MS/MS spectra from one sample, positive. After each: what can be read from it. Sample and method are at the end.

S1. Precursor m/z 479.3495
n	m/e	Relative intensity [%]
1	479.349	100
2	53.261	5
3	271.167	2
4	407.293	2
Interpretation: Tentative composition C30H48NaO3+.

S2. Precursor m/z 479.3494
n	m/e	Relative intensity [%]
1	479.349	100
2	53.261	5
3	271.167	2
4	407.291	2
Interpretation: Tentative composition C30H48NaO3+.

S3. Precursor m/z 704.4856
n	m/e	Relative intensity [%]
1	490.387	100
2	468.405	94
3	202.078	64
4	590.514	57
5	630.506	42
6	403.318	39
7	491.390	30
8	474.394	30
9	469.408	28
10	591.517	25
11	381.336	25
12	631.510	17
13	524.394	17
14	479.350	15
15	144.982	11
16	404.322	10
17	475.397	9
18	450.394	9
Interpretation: Tentative composition C37H71NO9P+. A better scan would help confirm this.

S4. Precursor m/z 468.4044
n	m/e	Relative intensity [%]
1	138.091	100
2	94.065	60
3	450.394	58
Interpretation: Tentative composition C28H54NO4+.
Peaks: 94.065 = C6H8N+ | 138.091 = C8H12NO+ | 450.394 = C28H52NO3+ (loss of H2O)

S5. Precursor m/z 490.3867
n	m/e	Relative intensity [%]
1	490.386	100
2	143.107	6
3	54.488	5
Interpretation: Tentative composition C28H53NNaO4+. This ion alone may not settle the call.
Peaks: 143.107 = C8H15O2+ | 490.386 = C28H53NNaO4+ precursor

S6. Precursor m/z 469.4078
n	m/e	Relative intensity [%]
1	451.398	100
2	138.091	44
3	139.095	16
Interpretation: The ion is C28H54NO4+. What was isolated is the M+1 isotope of that ion.

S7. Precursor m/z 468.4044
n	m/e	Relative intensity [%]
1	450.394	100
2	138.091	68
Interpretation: The ion is C28H54NO4+.
Peaks: 138.091 = C8H12NO+ | 450.394 = C28H52NO3+ (loss of H2O)

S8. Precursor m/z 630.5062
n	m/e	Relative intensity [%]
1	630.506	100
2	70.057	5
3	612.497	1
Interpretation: Tentative composition C37H69NNaO5+.
